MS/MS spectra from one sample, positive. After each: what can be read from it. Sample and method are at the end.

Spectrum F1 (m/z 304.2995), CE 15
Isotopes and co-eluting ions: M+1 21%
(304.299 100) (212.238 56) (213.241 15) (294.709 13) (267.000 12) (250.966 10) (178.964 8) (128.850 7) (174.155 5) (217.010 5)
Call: [M]+ of C21H38N; a weak lead is Benzododecinium, CCCCCCCCCCCC[N+](C)(C)Cc1ccccc1 or something close to it. Eluted at 1142 s.

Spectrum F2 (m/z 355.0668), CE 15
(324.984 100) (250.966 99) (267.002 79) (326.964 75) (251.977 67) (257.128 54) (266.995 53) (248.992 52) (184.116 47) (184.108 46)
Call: Formula: undetermined. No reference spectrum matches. Eluted at 1173 s.

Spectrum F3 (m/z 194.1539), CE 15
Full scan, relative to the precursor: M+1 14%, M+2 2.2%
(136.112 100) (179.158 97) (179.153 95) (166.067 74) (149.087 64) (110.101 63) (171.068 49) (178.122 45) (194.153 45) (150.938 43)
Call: Ion formula probably C12H20NO+. This scan alone may not settle the call. Some main peaks are unassigned, so the spectrum may be mixed. Eluted at 1171 s.

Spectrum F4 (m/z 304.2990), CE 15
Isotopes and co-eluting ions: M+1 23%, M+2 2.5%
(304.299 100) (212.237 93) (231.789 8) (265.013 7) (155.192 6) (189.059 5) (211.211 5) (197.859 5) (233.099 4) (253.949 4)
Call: [M]+ of C21H38N; a weak lead is Benzododecinium, CCCCCCCCCCCC[N+](C)(C)Cc1ccccc1 or something close to it. Class: Benzene and substituted derivatives. Eluted at 1207 s.
Fragment ions: m/z 212.237 C14H30N+; m/z 304.299 precursor
Chance of each structure for C21H38N [M]+: Benzododecinium, CCCCCCCCCCCC[N+](C)(C)Cc1ccccc1: 57%; other: 43%

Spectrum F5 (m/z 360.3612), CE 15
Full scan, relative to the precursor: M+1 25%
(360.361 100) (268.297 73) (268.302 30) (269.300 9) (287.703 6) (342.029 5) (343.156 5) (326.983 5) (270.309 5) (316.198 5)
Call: The ion is C25H46N+. Eluted at 1176 s.

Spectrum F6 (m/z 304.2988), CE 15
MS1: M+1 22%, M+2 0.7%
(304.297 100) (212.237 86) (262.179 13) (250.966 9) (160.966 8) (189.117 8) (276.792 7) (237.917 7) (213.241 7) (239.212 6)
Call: [M]+ of C21H38N; a weak lead is Benzododecinium, CCCCCCCCCCCC[N+](C)(C)Cc1ccccc1 or something close to it. Class: Benzene and substituted derivatives. Eluted at 1159 s.
Fragment ions: m/z 212.237 C14H30N+; m/z 304.297 precursor
Chance of each structure for C21H38N [M]+: Benzododecinium, CCCCCCCCCCCC[N+](C)(C)Cc1ccccc1: 57%; other: 43%

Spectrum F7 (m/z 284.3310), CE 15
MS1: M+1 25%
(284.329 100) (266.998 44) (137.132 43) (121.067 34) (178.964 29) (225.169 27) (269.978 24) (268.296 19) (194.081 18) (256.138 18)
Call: Ion formula probably C19H42N+. This scan alone may not settle the call. Some main peaks are unassigned, so the spectrum may be mixed. Eluted at 1181 s.

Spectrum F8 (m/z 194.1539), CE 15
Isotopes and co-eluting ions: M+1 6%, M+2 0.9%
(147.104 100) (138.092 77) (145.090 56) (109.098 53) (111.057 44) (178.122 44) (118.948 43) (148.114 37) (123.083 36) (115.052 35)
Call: Ion formula probably C12H20NO+. Some main peaks are unassigned, so the spectrum may be mixed. Eluted at 1204 s.

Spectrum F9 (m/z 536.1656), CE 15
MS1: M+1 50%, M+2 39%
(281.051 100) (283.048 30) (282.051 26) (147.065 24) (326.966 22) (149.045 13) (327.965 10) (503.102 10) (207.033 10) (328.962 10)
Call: Reads as siloxane background ion. Eluted at 1148 s.

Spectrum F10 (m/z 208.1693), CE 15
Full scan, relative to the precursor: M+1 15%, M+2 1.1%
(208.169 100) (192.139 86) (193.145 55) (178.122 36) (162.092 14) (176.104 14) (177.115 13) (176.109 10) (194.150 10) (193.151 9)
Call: Ion formula probably C13H22NO+. This ion alone may not settle the call. Eluted at 1199 s.

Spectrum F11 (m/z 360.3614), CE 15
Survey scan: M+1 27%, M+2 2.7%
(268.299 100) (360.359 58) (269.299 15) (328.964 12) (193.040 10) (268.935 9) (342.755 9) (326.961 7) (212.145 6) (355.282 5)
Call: Formula candidates: C25H46N+, score 0.11. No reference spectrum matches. Eluted at 1160 s.

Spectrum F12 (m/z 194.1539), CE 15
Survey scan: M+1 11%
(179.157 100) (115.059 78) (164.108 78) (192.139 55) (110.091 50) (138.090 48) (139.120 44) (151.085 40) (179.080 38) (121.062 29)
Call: Ion formula probably C12H20NO+. Some main peaks are unassigned, so the spectrum may be mixed. Eluted at 1155 s.

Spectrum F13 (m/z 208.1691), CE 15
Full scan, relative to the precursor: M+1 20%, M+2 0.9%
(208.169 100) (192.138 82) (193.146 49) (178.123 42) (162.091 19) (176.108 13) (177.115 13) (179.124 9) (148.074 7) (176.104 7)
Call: Ion formula probably C13H22NO+. Eluted at 1168 s.
Fragment ions: m/z 178.123 C11H16NO+; m/z 192.138 C12H18NO+; m/z 193.146 C12H19NO+•; m/z 208.169 precursor
Chance of each structure for C13H21NO [M+H]+: CC(C)(C)c1ccc(O)c(C(C)(C)C)n1 (in silico): 13%; other: 87%

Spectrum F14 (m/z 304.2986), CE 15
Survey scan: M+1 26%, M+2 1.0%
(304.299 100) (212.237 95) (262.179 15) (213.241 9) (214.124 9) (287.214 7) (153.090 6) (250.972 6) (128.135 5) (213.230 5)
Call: [M]+ of C21H38N; a weak lead is Benzododecinium, CCCCCCCCCCCC[N+](C)(C)Cc1ccccc1 or something close to it. Class: Benzene and substituted derivatives. Eluted at 1190 s.
Fragment ions: m/z 212.237 C14H30N+; m/z 304.299 precursor
Chance of each structure for C21H38N [M]+: Benzododecinium, CCCCCCCCCCCC[N+](C)(C)Cc1ccccc1: 57%; other: 43%

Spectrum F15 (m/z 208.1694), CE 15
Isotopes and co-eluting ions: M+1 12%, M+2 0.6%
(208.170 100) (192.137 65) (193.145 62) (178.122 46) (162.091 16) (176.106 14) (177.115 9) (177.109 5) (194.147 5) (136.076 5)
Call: Ion formula probably C13H22NO+. Eluted at 1183 s.
Fragment ions: m/z 136.076 C8H10NO+; m/z 178.122 C11H16NO+; m/z 192.137 C12H18NO+; m/z 193.145 C12H19NO+•; m/z 208.170 precursor
Chance of each structure for C13H21NO [M+H]+: CC(C)(C)c1ccc(O)c(C(C)(C)C)n1 (in silico): 13%; other: 87%

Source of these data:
Acquired on: Waters SYNAPT G2-S
